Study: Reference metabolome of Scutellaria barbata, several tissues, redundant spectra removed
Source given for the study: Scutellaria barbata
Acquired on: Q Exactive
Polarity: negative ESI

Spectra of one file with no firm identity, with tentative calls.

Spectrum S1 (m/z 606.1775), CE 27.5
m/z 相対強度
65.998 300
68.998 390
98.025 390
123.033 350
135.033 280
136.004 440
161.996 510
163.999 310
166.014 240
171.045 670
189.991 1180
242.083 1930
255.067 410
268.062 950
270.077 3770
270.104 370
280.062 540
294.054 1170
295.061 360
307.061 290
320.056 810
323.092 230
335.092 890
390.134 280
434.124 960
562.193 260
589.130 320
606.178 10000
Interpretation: Candidate ion formulas, none certain: C35H28NO9- (score 0.66, explains 93%). Top candidate: [M-H]- of C35H29NO9. Under C35H28NO9-: main product ions: 434.124 C24H20NO7-, 390.134 C23H20NO5-, 335.092 C20H15O5-, 323.092 C19H15O5-, 320.056 C18H10NO5-, 307.061 C18H11O5-, 295.061 C17H11O5-, 280.062 C16H10NO4-, 270.077 C15H12NO4-, 268.062 C15H10NO4-, 255.067 C15H11O4-, 242.083 C14H12NO3-, 171.045 C11H7O2-, 166.014 C7H4NO4-, 98.025 C4H4NO2-, 68.998 C3HO2-, 65.998 C3NO-.

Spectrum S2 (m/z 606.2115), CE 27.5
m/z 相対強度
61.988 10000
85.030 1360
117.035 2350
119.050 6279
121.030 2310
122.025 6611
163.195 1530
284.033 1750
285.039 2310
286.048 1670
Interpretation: Candidate ion formulas, none certain: C29H37NO11P- (score 0.62, explains 93%). Under C29H37NO11P-: fragment formulas: 286.048 C11H13NO6P-, 285.039 C8H14O9P-, 284.033 C11H11NO6P-, 122.025 C6H4NO2-, 121.030 C7H5O2-, 119.050 C8H7O-, 117.035 C8H5O-, 85.030 C4H5O2-.

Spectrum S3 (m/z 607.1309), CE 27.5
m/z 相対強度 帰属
59.014 680 C2H3O2-
62.964 260
71.014 490 C3H3O2-
74.964 530
76.961 250
78.959 340
85.030 1100 C4H5O2-
95.014 350
99.009 530 C4H3O3-
107.014 280
110.941 3630
112.938 3669
113.025 1810 C5H5O3-
117.035 610 C8H5O-
149.024 580 C8H5O3-
151.003 460
151.040 310
153.019 560 C7H5O4-
168.946 780
170.944 360
175.025 490 C6H7O6-
204.923 5571
206.920 5488
268.037 260
269.046 10000 C15H9O5-
270.048 310
431.098 6211 C21H19O10-
432.104 540
Interpretation: Likely formula C27H28O16 ([M-H]-, ion C27H27O16-). Class: Flavonoids. Confidence 0.84.

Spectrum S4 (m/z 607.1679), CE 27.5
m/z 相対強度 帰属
59.014 260
61.988 630
93.035 3401 C6H5O-
137.025 10000 C7H5O3-
563.174 310
Interpretation: Best ion formula, uncertain: C28H31O15-. Confidence 0.77.

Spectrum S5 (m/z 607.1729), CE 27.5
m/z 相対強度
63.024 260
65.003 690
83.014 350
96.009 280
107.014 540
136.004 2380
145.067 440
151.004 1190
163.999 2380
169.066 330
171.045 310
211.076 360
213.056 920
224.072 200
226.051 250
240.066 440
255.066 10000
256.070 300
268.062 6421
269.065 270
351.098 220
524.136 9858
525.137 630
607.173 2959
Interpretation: Candidate ion formulas, none certain: C34H27N2O9- (score 0.14, explains 94%).

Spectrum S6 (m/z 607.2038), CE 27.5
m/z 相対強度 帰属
72.993 840 C2HO3-
108.022 380
109.030 380
119.050 2460 C8H7O-
121.030 370
123.045 610 C7H7O2-
152.011 480
153.020 340
160.053 1070 C10H8O2-•
163.040 2010 C9H7O3-
167.035 890 C8H7O4-
175.076 1140 C11H11O2-
177.056 350
178.063 560
192.081 350
269.045 390
269.082 2070 C16H13O4-
281.083 630 C17H13O4-
283.097 420
299.093 1200 C17H15O5-
311.093 990 C18H15O5-
314.117 2090 C18H18O5-•
326.116 1290 C19H18O5-•
329.102 660
329.140 10000 C19H21O5-
341.139 2900 C20H21O5-
439.127 590
502.693 390
Interpretation: Likely formula C29H36O14 ([M-H]-, ion C29H35O14-). Confidence 0.82.

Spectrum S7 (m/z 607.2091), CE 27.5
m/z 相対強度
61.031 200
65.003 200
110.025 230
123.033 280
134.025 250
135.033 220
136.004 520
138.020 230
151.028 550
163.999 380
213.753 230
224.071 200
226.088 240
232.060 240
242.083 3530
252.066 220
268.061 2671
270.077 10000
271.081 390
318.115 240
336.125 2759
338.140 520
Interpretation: Candidate ion formulas, none certain: C35H31N2O8- (score 0.29, explains 88%).

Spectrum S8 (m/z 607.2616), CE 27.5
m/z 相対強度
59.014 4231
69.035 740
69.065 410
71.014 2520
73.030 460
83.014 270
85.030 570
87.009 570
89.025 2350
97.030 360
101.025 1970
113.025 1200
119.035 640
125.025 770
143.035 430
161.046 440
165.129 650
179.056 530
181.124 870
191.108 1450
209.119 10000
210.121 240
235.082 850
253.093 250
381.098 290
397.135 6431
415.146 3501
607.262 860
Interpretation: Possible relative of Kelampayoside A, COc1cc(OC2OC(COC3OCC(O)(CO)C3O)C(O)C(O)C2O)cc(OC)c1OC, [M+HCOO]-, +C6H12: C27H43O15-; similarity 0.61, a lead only. Candidate ion formulas, none certain: C27H43O15- (score 0.90, explains 100%). Under C27H43O15-: peaks explained: 415.146 C15H27O13-, 397.135 C15H25O12-, 235.082 C9H15O7-, 209.119 C12H17O3-, 191.108 C12H15O2-, 181.124 C11H17O2-, 179.056 C6H11O6-, 165.129 C11H17O-, 161.046 C6H9O5-, 143.035 C6H7O4-, 125.025 C6H5O3-, 119.035 C4H7O4-, 113.025 C5H5O3-, 101.025 C4H5O3-, 89.025 C3H5O3-, 87.009 C3H3O3-, 85.030 C4H5O2-, 73.030 C3H5O2-, 71.014 C3H3O2-, 69.035 C4H5O-, 59.014 C2H3O2-.
